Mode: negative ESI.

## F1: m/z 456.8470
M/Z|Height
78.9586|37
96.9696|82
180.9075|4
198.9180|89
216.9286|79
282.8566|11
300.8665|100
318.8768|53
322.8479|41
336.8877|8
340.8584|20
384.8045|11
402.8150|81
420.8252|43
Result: Reads as inorganic or metal-containing ion. Estimated probability 0.80.

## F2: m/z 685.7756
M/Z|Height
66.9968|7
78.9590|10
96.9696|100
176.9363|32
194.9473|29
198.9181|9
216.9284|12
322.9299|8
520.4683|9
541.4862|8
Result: Reads as inorganic or metal-containing ion. Estimated probability 0.80.

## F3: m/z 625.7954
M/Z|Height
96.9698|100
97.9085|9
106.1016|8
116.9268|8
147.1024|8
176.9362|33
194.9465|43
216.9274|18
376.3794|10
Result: Reads as inorganic or metal-containing ion. Estimated probability 0.80.

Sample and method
Organism or sample type: Homo sapiens
Acquired on: Thermo Q Exactive Orbitrap
Method: negative polarity, reversed-phase C18
Strain: LNCaP AI
Extract: butanol-methanol (1:1)
Material: LNCaP AI cells
Sample: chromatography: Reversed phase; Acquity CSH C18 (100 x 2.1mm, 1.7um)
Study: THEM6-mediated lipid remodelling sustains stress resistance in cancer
